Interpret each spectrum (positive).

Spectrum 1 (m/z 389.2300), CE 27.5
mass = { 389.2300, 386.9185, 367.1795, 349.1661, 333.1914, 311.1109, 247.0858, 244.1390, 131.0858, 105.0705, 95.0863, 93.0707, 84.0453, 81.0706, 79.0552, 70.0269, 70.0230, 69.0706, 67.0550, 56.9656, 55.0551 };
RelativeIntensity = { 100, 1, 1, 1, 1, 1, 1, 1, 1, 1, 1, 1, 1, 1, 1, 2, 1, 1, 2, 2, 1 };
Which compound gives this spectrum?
Tentative composition C21H34NaO5+.

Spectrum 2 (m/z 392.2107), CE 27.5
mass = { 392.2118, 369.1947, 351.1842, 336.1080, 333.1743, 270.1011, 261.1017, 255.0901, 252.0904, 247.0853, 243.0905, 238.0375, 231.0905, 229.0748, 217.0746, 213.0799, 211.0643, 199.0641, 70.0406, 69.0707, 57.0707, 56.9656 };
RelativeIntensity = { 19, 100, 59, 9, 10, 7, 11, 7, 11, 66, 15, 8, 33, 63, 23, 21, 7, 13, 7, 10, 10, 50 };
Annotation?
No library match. No formula scored well. Low-mass fragments fit 70.0406 C2H4N3+.

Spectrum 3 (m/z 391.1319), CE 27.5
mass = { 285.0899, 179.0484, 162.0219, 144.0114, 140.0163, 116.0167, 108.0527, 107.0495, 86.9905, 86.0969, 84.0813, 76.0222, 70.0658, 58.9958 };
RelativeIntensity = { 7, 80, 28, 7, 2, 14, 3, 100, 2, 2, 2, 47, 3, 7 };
label = ["", "C5H11N2O3S+", "C5H8NO3S+", "C5H6NO2S+", "", "C4H6NOS+", "", "C7H7O+", "", "", "", "C2H6NS+", "", "C2H3S+"]
What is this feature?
Ion C19H23N2O5S+, likely [M+H]+ of C19H22N2O5S; structure open. Class: Carboxylic acids and derivatives.

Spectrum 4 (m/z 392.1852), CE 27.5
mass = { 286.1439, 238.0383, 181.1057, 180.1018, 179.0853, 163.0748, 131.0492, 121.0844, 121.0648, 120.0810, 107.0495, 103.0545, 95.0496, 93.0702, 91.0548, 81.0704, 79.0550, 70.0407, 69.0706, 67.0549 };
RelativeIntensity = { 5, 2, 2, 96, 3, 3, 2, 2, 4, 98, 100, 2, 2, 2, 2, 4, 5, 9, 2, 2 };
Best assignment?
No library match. No formula scored well. Low-mass fragments fit 120.0810 C8H10N+, 107.0495 C7H7O+, 70.0407 C2H4N3+. Commonly read as 120.0810 (phenylalanine immonium), though other structures fit.

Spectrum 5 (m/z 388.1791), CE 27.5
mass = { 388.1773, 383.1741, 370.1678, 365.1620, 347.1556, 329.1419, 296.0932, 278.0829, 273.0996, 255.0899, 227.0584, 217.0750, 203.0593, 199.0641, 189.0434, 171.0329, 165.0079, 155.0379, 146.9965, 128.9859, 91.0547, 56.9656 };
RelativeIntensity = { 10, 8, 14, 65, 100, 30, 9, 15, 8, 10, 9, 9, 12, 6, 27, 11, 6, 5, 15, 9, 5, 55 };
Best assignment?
Likely calcium adduct ion: CaC17H33N2O3Cl+.

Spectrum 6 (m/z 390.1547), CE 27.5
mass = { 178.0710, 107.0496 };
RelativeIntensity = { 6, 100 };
label = ["C6H12NO5+", "C7H7O+"]
Best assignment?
Tentative composition C20H24NO7+.

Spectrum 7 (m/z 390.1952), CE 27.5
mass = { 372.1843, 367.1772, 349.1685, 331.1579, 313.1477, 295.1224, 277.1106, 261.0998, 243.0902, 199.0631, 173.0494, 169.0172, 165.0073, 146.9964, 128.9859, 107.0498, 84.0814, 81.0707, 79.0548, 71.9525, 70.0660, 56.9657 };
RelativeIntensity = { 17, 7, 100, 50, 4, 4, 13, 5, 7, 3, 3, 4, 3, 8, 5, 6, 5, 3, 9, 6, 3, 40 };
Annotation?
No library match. No formula scored well. Low-mass fragments fit 107.0498 C7H7O+, 84.0814 C5H10N+, 79.0548 C6H7+.

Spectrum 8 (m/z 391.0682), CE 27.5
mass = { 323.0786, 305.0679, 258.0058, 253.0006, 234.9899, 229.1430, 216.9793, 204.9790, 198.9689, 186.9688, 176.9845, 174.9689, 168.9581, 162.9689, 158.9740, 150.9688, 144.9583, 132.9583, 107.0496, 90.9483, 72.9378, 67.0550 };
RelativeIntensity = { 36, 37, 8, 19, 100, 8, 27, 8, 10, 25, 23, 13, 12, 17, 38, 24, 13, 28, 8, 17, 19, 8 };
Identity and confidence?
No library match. Candidate ion formulas, none certain: C13H22NaO8P2+ (85% of fragment height). Neutral losses: C3H2O3 to 305.0679. Low-mass fragments fit 107.0496 C7H7O+.

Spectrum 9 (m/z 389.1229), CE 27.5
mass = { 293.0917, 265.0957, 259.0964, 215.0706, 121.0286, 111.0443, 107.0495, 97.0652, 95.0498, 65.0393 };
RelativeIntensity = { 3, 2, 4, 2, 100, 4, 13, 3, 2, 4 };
label = ["", "", "", "", "C7H5O2+", "C6H7O2+", "C7H7O+", "", "", "C5H5+"]
What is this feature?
Tentative composition C20H21O8+.

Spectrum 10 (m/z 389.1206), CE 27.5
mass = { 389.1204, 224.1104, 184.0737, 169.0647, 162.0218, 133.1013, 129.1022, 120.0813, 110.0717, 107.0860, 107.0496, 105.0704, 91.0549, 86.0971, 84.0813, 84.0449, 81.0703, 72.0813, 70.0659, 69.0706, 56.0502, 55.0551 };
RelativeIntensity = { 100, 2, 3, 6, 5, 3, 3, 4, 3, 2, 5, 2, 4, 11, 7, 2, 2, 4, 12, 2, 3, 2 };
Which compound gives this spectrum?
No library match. No formula scored well. Low-mass fragments fit 133.1013 C10H13+, 129.1022 C6H13N2O+, 120.0813 C8H10N+, 110.0717 C5H8N3+, 107.0860 C8H11+, 107.0496 C7H7O+, 105.0704 C8H9+, 91.0549 C7H7+, 86.0971 C5H12N+, 84.0813 C5H10N+, 84.0449 C4H6NO+, 81.0703 C6H9+, 72.0813 C4H10N+. Commonly read as 120.0813 (phenylalanine immonium), 110.0717 (histidine immonium), 91.0549 (benzyl or tropylium), though other structures fit.

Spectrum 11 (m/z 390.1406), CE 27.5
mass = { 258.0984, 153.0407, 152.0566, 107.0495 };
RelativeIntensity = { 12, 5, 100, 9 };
label = ["", "", "", "C7H7O+"]
Best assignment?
Tentatively O=c1[nH]c(NCc2ccc(O)cc2)nc2c1ncn2C1OC(CO)C(O)C1O (C17H19N5O6, [M+H]+).
Ranked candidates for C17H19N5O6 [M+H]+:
0.64 O=c1[nH]c(NCc2ccc(O)cc2)nc2c1ncn2C1OC(CO)C(O)C1O
0.36 not listed

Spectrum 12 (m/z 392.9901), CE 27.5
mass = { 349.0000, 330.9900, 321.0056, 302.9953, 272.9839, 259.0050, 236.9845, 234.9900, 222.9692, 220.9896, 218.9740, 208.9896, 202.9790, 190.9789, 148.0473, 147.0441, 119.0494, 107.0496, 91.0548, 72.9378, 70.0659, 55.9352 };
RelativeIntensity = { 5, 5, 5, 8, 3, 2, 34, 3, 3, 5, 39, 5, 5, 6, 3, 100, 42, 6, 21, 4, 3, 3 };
label = ["", "C15H10Cl2NaO3+ loss of CH2O3", "C14H12Cl2NaO3+ loss of C2O3", "C14H10Cl2NaO2+ loss of C2H2O4", "", "", "C10H8Cl2NaO+ loss of C6H4O5", "", "", "", "", "", "", "", "", "C9H7O2+", "C8H7O+", "C7H7O+", "C7H7+", "", "", ""]
Best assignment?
Tentative composition C16H12Cl2NaO6+.

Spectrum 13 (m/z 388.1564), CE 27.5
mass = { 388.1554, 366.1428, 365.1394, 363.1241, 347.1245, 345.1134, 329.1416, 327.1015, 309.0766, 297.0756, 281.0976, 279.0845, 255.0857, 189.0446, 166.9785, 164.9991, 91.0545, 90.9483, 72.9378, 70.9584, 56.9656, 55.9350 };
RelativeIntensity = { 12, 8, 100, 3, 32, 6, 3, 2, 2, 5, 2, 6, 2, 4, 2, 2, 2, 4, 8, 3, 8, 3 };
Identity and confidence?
Likely iron adduct ion: FeC17H33N2O2Cl+.

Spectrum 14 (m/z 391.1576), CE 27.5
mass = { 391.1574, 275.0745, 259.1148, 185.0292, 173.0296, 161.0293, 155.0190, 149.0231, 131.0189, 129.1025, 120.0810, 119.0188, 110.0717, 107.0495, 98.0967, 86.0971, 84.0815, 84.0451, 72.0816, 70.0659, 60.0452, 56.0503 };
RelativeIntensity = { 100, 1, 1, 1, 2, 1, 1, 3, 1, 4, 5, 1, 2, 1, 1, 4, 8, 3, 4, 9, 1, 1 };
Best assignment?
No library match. No formula scored well. Low-mass fragments fit 129.1025 C6H13N2O+, 120.0810 C8H10N+, 110.0717 C5H8N3+, 107.0495 C7H7O+, 98.0967 C6H12N+, 86.0971 C5H12N+, 84.0815 C5H10N+, 84.0451 C4H6NO+. Commonly read as 120.0810 (phenylalanine immonium), 110.0717 (histidine immonium), 86.0971 (leucine or isoleucine immonium), though other structures fit.

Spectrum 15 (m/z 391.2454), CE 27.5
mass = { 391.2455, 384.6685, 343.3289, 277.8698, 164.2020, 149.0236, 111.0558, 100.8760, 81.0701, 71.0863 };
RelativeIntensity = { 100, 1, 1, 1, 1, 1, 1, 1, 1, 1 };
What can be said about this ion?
Tentative composition C21H36NaO5+.

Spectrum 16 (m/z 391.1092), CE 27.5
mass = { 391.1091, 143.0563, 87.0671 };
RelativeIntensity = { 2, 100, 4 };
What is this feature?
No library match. Candidate ion formulas, none certain: C13H19N4O10+ (93% of fragment height).

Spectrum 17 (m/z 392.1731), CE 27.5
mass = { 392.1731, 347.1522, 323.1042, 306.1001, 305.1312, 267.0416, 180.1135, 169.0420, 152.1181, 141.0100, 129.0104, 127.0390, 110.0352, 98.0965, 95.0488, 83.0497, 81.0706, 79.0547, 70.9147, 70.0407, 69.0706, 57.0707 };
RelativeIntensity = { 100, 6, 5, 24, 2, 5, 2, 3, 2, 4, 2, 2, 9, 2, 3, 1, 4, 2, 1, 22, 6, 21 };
label = ["C20H27ClN3O3+ precursor", "C19H24ClN2O2+ loss of CH3NO", "C15H18ClN3O3+•", "", "C18H22ClO2+ loss of C2H5N3O", "C11H10ClN3O3+•", "C9H14N3O+", "C9H10ClO+", "C8H14N3+", "C7H6ClO+", "C6H6ClO+", "C6H7O3+", "C4H4N3O+", "C6H12N+", "C6H7O+", "C5H7O+", "C6H9+", "C6H7+", "", "", "C5H9+", "C4H9+"]
Annotation?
Ion C20H27ClN3O3+, likely [M+H]+ of C20H26ClN3O3; structure open.

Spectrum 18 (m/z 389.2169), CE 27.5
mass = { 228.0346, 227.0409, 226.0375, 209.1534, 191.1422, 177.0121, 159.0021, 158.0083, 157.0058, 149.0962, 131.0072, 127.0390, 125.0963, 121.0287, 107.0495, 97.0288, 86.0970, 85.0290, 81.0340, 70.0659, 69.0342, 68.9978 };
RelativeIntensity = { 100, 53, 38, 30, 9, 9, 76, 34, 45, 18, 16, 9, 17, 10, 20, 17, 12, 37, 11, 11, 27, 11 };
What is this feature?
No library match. No formula scored well. Neutral losses: C6H12O6 to 209.1534. Low-mass fragments fit 149.0962 C10H13O+, 127.0390 C6H7O3+, 125.0963 C8H13O+, 107.0495 C7H7O+, 97.0288 C5H5O2+, 86.0970 C5H12N+, 85.0290 C4H5O2+, 81.0340 C5H5O+.

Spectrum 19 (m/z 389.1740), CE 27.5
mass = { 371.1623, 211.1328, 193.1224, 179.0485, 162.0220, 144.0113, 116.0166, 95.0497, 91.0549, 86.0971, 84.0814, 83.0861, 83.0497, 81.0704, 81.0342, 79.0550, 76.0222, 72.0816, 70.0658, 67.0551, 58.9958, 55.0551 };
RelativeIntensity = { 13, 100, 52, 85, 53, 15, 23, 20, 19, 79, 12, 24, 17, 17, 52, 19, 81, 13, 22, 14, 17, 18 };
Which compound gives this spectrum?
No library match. Candidate ion formulas, none certain: C17H29N2O6S+ (83% of fragment height). If right, neutral C17H28N2O6S, [M+H]+. Under C17H29N2O6S+: peaks explained: 211.1328 C12H19O3+, 193.1224 C12H17O2+, 179.0485 C5H11N2O3S+, 162.0220 C5H8NO3S+, 144.0113 C5H6NO2S+, 116.0166 C4H6NOS+, 95.0497 C6H7O+, 91.0549 C7H7+, 86.0971 C5H12N+, 84.0814 C5H10N+, 83.0861 C6H11+, 83.0497 C5H7O+, 81.0704 C6H9+, 81.0342 C5H5O+, 79.0550 C6H7+, 76.0222 C2H6NS+, 72.0816 C4H10N+, 70.0658 C4H8N+, 67.0551 C5H7+, 58.9958 C2H3S+, 55.0551 C4H7+.

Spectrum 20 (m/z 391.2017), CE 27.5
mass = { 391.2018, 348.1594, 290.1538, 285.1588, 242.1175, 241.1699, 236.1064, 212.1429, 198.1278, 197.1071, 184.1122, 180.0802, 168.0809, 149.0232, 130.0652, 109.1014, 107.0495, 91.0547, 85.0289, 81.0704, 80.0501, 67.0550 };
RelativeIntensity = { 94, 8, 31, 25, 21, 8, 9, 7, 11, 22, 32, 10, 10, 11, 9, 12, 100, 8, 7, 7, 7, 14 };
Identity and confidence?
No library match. Candidate ion formulas, none certain: C24H27N2O3+ (67% of fragment height). Low-mass fragments fit 130.0652 C9H8N+, 109.1014 C8H13+, 107.0495 C7H7O+, 91.0547 C7H7+, 85.0289 C4H5O2+, 81.0704 C6H9+, 80.0501 C5H6N+.

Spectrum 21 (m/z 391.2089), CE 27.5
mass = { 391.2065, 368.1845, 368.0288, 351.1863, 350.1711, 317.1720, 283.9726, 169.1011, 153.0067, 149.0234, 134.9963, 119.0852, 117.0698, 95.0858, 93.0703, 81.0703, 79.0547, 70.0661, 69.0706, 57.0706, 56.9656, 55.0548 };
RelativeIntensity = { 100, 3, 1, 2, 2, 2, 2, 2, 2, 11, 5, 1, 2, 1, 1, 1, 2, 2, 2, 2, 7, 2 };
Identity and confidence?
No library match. No formula scored well. Low-mass fragments fit 169.1011 C13H13+, 149.0234 C8H5O3+, 117.0698 C9H9+, 95.0858 C7H11+, 93.0703 C7H9+, 81.0703 C6H9+, 79.0547 C6H7+, 69.0706 C5H9+, 55.0548 C4H7+. Commonly read as 149.0234 (phthalate), though other structures fit.

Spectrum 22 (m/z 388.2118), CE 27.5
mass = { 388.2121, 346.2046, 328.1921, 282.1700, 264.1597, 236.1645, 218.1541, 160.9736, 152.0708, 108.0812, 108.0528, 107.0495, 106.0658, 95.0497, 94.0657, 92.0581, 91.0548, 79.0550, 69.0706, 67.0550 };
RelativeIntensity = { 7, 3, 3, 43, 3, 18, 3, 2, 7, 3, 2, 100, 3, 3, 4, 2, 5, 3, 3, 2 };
label = ["C22H30NO5+ precursor", "", "", "C15H24NO4+ loss of C7H6O", "", "C14H22NO2+ loss of C8H8O3", "", "", "C8H10NO2+", "", "", "C7H7O+", "", "", "C6H8N+", "", "C7H7+", "", "", ""]
What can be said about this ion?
Ion C22H30NO5+, likely [M+H]+ of C22H29NO5; structure open.

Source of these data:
Species named by the depositors: Cucurbita moschata
Instrument: Q Exactive
Title: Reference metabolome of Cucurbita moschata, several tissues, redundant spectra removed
